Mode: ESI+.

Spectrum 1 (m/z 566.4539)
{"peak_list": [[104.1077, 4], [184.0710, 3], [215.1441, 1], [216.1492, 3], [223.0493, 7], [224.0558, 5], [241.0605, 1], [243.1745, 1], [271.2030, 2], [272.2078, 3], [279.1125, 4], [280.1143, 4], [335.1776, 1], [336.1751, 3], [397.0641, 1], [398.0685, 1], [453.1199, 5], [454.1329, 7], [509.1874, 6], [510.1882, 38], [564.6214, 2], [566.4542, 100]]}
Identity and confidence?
Best ion formula, uncertain: C30H65NO6P+. Retention 4.7 min.

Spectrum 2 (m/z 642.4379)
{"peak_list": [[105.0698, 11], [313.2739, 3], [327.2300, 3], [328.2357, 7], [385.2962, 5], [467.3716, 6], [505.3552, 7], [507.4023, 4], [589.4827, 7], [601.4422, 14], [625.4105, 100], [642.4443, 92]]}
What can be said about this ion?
Neutral losses: NH3 to 625.4105. Small ions: 105.0698 C8H9+. No confident formula. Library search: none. Retention 5.0 min.

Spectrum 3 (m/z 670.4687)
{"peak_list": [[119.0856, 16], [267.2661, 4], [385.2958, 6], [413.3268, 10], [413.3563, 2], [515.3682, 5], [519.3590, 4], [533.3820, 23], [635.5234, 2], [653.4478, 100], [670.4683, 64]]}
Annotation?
Best ion formula, uncertain: C40H64NO7+. This spectrum alone may not be enough to confirm it. Retention 5.4 min.

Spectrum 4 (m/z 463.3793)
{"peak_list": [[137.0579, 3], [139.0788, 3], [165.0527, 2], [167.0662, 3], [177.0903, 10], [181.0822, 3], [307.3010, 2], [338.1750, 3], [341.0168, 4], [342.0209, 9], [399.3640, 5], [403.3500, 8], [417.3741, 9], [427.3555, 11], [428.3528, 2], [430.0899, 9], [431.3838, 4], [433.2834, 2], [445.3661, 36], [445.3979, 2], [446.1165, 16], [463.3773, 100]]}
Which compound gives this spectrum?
Neutral losses: H2O to 445.3661, 2 H2O to 427.3555, CH2O2 to 417.3741. Best ion formula, uncertain: C29H51O4+. Retention 5.0 min.
Candidates for C29H50O4 [M+H]+, with the chance of each: Alpha-Tocospiro A, CC(=O)C1(O)C(C)=C(C)C(=O)C12CCC(C)(CCCC(C)CCCC(C)CCCC(C)C)O2, p=0.18 | CC(=O)C12OC(C)(CCCC(C)CCCC(C)CCCC(C)C)CCC1(O)C(=O)C(C)=C2C, p=0.16 | CC1=C(C)C(=O)C2(CCC(C)(O)CCCC(C)CCCC(C)CCCC(C)C)OC2(C)C1=O, p=0.07 | CC1=C2CCC(C)(CCCC(C)CCCC(C)CCCC(C)C)OC23OC3(C)C(C)(O)C1=O, p=0.05 | CCCCCCCCCCCCCCCCC(C)(O)CCC12OC1(C)C(=O)C(C)=C(C)C2=O, p=0.04 | not listed, p=0.50

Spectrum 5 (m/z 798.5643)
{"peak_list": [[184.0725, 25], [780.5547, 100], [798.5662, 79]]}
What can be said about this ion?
Likely formula C44H80NO9P ([M+H]+, ion C44H81NO9P+). Likely class: Glycerophospholipids. Retention 4.8 min.

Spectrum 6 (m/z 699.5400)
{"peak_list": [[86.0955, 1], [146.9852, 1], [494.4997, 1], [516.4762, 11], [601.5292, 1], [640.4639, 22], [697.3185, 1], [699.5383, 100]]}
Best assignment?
Neutral losses: C3H9N to 640.4639. Likely formula C37H77N2O6P ([M+Na]+, ion C37H77N2NaO6P+). Retention 5.4 min.

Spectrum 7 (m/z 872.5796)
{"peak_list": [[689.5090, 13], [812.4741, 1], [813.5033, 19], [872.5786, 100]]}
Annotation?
Neutral losses: C3H9N to 813.5033. Likely the lipid PC 40:6;O (C48H84NO9P, [M+Na]+). Retention 5.2 min.

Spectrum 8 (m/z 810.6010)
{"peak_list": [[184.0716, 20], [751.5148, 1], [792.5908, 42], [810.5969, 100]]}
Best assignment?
Neutral losses: H2O to 792.5908. Likely the lipid PC 38:4 (C46H84NO8P, [M+H]+). Retention 5.5 min.

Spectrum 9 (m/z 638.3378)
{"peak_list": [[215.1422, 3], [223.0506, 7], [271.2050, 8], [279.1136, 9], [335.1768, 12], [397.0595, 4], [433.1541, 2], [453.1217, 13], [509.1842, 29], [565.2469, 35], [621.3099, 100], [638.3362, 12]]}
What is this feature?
Neutral losses: NH3 to 621.3099. Best ion formula, uncertain: C33H54NO7P2+. Retention 4.7 min.
Candidates for C33H50O7P2 [M+NH4]+, with the chance of each: CC(C)(C)c1ccc(OP2OCC3(CO2)COP(=O)(Oc2ccc(C(C)(C)C)cc2C(C)(C)C)OC3)c(C(C)(C)C)c1, p=0.39 | not listed, p=0.61

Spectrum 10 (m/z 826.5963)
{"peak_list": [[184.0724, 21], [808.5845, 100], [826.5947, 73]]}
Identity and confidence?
Neutral losses: H2O to 808.5845. Likely formula C46H84NO9P ([M+H]+, ion C46H85NO9P+). Retention 5.3 min.

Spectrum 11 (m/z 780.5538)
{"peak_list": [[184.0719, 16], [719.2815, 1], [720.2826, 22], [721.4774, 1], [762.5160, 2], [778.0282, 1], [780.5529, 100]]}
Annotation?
The ion is C44H79NO8P+. Retention 4.8 min.

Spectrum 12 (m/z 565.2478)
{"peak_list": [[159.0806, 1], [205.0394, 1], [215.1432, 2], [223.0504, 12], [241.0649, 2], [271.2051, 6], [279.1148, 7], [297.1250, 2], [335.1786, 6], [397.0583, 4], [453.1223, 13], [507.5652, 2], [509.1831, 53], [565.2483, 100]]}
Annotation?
Neutral losses: C4H8 to 509.1831. Best ion formula, uncertain: C29H43O7P2+. Retention 4.8 min.

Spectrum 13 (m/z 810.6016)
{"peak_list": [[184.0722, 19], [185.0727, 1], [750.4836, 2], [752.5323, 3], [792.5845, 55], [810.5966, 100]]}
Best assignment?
Neutral losses: H2O to 792.5845. Best ion formula, uncertain: C46H85NO8P+. A better scan would help confirm this. Retention 5.1 min.

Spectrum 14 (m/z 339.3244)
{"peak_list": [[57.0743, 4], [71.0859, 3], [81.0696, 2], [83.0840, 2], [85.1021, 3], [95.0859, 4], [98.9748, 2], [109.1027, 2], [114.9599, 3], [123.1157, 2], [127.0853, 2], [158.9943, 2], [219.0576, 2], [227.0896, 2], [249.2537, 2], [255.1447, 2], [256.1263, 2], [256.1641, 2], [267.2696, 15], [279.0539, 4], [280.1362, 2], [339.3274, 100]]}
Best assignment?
Small ions: 95.0859 C7H11+, 85.1021 C6H13+, 83.0840 C6H11+, 81.0696 C6H9+, 71.0859 C5H11+. No confident formula. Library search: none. Retention 4.9 min.

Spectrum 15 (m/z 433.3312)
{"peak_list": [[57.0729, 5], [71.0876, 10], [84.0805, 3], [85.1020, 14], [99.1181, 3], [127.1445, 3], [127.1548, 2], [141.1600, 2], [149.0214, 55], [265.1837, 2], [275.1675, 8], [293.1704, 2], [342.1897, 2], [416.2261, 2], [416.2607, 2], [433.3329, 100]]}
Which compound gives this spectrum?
The ion is C27H45O4+. A better scan would help confirm this. Retention 5.1 min.

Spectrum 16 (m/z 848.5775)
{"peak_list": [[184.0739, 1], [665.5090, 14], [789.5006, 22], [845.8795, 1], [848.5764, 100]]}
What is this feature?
Neutral losses: C3H9N to 789.5006. Likely the lipid PC 38:4;O (C46H84NO9P, [M+Na]+). Retention 5.3 min.

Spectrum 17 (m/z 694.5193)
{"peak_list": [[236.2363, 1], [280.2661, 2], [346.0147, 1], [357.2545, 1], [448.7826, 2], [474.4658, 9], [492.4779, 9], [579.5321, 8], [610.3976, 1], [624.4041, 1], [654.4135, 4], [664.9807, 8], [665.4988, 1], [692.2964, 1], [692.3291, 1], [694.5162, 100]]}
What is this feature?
Formula candidates: C38H73NNaO8+, score 0.11. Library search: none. Retention 5.1 min.

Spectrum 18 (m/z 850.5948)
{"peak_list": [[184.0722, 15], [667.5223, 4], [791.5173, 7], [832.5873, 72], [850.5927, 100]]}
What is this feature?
Likely the lipid PC 40:6;O (C48H84NO9P, [M+H]+). A better scan would help confirm this. Retention 5.2 min.

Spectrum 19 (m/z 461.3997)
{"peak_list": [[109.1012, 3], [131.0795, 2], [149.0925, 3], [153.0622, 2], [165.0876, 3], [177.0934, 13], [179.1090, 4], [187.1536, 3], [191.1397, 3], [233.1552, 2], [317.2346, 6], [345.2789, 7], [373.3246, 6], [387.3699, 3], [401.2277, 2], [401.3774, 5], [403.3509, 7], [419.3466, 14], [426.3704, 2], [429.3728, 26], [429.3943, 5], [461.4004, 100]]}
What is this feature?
Neutral losses: CH4O to 429.3728, C2H4O2 to 401.3774. Best ion formula, uncertain: C30H53O3+. Retention 5.2 min.

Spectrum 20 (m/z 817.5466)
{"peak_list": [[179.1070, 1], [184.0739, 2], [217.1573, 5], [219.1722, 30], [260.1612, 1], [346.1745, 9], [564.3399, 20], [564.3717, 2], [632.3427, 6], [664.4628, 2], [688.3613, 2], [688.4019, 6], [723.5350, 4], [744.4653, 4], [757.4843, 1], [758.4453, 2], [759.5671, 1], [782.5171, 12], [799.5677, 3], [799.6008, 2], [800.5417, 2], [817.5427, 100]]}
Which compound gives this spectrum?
Likely formula C48H69N3O7 ([M+NH4]+, ion C48H73N4O7+). Retention 5.4 min.
Candidates for C48H69N3O7 [M+NH4]+, with the chance of each: CC(C)(C)c1cc(Cn2c(=O)n(Cc3cc(C(C)(C)C)c(O)c(C(C)(C)C)c3)c(=O)n(C(O)c3cc(C(C)(C)C)c(O)c(C(C)(C)C)c3)c2=O)cc(C(C)(C)C)c1O (in silico), p=0.12 | CC(C)(C)c1cc(Cn2c(=O)n(Cc3cc(C(C)(C)C)c(O)c(C(C)(C)C)c3)c(=O)n(Cc3cc(C(C)(C)C)c(O)c(C(C)(C)CO)c3)c2=O)cc(C(C)(C)C)c1O (in silico), p=0.04 | not listed, p=0.84

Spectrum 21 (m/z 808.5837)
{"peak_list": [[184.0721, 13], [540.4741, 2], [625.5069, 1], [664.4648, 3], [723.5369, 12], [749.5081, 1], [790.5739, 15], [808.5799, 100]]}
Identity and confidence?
Neutral losses: H2O to 790.5739. Likely formula C46H82NO8P ([M+H]+, ion C46H83NO8P+). A better scan would help confirm this. Retention 5.3 min.

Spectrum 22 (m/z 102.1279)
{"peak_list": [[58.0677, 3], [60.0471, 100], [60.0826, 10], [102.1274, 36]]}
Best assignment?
Best ion formula, uncertain: C6H16N+. Some main peaks are unassigned, so the spectrum may be mixed. Retention 5.1 min.

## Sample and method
Organism or sample type: Homo sapiens
Sample metadata: material: plasma
Dataset: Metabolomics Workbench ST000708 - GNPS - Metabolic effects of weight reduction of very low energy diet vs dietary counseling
